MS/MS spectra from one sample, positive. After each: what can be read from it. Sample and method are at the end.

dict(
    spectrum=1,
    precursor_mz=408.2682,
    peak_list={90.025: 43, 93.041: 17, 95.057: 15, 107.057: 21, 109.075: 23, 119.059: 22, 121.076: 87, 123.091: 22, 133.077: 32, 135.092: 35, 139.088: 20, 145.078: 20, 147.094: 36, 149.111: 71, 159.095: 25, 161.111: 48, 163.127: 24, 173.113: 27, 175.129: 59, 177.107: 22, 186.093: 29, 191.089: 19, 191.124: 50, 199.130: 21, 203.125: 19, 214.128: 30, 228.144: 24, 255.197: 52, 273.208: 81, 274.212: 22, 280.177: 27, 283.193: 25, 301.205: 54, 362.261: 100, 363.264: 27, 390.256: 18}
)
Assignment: Mass differences fit H2O to 390.256, CH2O2 to 362.261. Fragments with one fitting formula: 123.091 C7H11N2+, 121.076 C7H9N2+. Retention 4.3 min.

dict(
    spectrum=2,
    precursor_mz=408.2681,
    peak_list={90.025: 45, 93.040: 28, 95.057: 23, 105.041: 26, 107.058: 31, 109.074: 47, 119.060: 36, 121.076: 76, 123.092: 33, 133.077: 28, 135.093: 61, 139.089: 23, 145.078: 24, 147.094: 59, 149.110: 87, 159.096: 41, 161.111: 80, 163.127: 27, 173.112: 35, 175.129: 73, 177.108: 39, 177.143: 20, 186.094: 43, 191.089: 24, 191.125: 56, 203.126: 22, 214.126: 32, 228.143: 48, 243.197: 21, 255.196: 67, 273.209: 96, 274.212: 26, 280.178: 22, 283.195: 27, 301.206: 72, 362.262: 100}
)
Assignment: Mass differences fit CH2O2 to 362.262. Fragments with one fitting formula: 123.092 C7H11N2+, 121.076 C7H9N2+. Retention 4.3 min.

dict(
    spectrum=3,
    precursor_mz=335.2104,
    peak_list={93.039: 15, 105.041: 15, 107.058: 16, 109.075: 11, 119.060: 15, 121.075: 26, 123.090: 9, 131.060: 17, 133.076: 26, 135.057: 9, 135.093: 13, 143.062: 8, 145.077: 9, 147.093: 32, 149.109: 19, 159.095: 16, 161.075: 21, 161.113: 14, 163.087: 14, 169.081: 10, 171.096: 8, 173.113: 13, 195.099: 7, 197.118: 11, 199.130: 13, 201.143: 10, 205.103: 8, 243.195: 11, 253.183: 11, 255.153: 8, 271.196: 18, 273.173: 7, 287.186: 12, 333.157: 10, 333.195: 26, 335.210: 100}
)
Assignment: Fragments with one fitting formula: 133.076 C8H9N2+, 131.060 C8H7N2+, 119.060 C7H7N2+. Retention 4.3 min.

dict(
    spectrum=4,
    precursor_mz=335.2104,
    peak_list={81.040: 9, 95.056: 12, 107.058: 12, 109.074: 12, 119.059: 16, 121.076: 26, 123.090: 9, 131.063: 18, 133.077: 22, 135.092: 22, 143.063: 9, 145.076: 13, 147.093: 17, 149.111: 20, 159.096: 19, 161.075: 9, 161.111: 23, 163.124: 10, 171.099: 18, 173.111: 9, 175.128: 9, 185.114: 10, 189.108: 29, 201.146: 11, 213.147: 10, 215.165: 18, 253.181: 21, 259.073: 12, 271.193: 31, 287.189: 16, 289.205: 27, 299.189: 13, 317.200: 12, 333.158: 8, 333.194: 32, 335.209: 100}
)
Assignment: Mass differences fit H2O to 317.200, 2 H2O to 299.189, CH2O2 to 289.205, CH2O2 + H2O to 271.193. Fragments with one fitting formula: 145.076 C9H9N2+, 135.092 C8H11N2+, 121.076 C7H9N2+. Retention 4.4 min.

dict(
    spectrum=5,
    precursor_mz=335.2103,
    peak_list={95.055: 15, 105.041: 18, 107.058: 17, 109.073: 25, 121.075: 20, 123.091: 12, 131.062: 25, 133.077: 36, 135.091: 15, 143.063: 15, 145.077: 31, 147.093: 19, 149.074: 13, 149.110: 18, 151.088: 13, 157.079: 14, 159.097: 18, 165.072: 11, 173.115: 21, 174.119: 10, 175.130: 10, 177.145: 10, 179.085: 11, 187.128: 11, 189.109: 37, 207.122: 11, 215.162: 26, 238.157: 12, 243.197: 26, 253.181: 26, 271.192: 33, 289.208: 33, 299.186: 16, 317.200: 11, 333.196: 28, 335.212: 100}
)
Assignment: Mass differences fit H2O to 317.200. Fragments with one fitting formula: 135.091 C8H11N2+, 123.091 C7H11N2+. Retention 4.4 min.

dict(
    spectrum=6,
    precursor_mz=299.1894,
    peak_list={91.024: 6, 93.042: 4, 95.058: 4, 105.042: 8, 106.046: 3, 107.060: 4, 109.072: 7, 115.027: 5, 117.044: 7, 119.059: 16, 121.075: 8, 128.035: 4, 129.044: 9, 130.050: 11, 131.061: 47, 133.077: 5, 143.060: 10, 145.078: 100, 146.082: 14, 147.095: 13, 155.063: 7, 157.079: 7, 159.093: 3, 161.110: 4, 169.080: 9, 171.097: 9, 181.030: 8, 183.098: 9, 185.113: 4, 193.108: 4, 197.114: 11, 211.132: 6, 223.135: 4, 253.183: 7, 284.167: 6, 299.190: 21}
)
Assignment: Unknown. Retention 4.4 min.

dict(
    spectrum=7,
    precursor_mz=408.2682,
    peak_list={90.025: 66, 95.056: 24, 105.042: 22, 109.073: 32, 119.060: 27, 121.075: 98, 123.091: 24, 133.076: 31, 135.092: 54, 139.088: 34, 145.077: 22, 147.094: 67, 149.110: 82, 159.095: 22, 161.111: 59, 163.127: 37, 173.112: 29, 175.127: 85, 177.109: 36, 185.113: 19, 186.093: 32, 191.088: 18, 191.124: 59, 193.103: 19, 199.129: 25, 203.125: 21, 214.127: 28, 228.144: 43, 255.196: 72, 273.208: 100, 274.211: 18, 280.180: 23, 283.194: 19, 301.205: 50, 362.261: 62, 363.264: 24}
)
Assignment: Mass differences fit CH2O2 to 362.261. Fragments with one fitting formula: 135.092 C8H11N2+, 133.076 C8H9N2+. Retention 4.5 min.

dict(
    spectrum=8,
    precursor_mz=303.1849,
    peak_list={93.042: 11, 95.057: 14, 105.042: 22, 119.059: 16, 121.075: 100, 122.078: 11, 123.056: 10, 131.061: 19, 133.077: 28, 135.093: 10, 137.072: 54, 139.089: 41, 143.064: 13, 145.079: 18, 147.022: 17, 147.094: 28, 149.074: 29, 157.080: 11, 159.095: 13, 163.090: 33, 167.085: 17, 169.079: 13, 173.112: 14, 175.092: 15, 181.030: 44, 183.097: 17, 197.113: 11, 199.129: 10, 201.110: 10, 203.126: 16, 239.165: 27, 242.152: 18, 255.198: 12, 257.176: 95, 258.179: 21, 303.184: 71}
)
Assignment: Fragments with one fitting formula: 131.061 C8H7N2+. Retention 4.6 min.

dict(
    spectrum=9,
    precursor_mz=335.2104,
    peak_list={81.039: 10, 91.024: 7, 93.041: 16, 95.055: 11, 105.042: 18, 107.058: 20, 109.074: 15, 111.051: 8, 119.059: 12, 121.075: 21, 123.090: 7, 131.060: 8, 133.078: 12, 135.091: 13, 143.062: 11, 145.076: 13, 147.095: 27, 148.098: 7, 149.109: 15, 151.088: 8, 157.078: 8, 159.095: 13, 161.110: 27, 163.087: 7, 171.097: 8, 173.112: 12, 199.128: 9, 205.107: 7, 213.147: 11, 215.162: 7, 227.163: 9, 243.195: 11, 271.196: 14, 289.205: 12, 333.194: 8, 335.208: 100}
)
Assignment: Mass differences fit CH2O2 to 289.205. Fragments with one fitting formula: 145.076 C9H9N2+. Retention 4.6 min.

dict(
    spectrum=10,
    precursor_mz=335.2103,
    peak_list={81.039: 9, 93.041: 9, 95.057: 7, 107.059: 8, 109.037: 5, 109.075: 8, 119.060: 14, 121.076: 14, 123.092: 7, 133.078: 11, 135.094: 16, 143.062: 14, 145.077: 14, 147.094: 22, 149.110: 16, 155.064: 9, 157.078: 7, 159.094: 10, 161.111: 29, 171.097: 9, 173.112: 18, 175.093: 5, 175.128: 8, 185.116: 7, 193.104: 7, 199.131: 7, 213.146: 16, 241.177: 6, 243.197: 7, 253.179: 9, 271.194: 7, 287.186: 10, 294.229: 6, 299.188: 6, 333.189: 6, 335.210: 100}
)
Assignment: Mass differences fit 2 H2O to 299.188, CH2O2 + H2O to 271.194. Fragments with one fitting formula: 123.092 C7H11N2+, 121.076 C7H9N2+. Retention 4.6 min.

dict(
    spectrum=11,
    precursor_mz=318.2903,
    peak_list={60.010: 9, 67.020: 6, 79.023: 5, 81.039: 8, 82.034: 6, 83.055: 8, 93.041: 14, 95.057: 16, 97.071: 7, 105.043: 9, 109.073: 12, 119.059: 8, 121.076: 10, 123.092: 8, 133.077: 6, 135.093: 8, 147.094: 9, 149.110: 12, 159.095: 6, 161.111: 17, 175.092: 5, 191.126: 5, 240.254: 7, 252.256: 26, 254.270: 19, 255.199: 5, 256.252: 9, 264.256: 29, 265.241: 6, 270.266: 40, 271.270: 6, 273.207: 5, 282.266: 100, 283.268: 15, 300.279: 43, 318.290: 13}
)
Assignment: Mass differences fit H2O to 300.279. Fragments with one fitting formula: 123.092 C7H11N2+, 121.076 C7H9N2+. Retention 4.7 min.

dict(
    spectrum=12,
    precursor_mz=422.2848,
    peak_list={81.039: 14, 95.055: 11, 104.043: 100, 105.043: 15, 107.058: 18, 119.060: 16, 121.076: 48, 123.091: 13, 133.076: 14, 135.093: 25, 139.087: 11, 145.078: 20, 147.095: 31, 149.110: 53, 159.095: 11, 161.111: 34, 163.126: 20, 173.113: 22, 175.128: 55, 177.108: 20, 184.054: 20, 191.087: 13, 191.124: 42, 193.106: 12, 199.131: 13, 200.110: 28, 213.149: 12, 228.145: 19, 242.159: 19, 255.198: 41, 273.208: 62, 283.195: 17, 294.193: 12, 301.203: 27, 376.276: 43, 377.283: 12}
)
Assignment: Fragments with one fitting formula: 139.087 C7H11N2O+, 133.076 C8H9N2+, 121.076 C7H9N2+. Retention 4.7 min.

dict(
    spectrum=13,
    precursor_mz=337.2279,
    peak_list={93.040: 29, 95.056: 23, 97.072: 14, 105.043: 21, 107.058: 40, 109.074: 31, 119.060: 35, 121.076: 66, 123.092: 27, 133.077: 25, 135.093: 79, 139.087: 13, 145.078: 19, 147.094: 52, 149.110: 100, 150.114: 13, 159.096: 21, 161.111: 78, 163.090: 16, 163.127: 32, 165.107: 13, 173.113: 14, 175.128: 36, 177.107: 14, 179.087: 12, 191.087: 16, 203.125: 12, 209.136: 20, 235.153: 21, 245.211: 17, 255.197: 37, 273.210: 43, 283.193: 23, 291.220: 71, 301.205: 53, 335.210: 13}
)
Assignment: Fragments with one fitting formula: 139.087 C7H11N2O+, 123.092 C7H11N2+, 121.076 C7H9N2+. Retention 4.7 min.

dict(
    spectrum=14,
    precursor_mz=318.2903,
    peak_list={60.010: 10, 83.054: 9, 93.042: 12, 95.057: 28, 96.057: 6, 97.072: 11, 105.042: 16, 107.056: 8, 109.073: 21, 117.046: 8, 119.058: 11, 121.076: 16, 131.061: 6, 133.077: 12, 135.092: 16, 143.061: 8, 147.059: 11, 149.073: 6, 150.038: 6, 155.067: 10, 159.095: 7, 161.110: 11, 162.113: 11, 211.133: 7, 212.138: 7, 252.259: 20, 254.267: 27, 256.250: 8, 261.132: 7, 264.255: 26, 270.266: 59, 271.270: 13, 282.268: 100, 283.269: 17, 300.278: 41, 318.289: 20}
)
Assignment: Mass differences fit H2O to 300.278, 2 H2O to 282.268. Fragments with one fitting formula: 135.092 C8H11N2+, 133.077 C8H9N2+, 121.076 C7H9N2+. Retention 4.7 min.

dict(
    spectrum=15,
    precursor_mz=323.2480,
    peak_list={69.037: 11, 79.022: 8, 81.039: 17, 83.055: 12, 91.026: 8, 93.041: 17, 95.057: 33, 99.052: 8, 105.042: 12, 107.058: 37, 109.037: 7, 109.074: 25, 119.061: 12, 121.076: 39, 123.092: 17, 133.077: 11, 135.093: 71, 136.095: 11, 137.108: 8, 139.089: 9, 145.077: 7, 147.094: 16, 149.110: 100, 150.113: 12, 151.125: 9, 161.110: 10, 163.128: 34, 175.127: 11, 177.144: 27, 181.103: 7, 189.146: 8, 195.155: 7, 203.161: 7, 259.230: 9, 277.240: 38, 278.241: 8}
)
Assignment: Fragments with one fitting formula: 123.092 C7H11N2+, 121.076 C7H9N2+. Retention 4.9 min.

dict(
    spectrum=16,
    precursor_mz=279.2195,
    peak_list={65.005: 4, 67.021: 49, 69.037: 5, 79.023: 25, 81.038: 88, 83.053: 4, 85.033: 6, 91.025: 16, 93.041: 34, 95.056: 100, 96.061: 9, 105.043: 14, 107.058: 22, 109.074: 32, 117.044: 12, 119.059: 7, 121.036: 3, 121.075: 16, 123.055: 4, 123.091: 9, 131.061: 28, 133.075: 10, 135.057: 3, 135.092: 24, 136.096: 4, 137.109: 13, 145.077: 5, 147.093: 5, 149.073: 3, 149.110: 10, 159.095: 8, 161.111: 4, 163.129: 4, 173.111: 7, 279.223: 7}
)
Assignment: Not annotated. Retention 5.1 min.

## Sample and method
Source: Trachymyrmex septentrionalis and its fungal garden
Instrument: impact HD
Latitude and longitude as deposited: 39.71 N, 74.66 W
Chamber: bottom
Extract: dichloromethane:methanol 2:1
Material: fungus garden
Project: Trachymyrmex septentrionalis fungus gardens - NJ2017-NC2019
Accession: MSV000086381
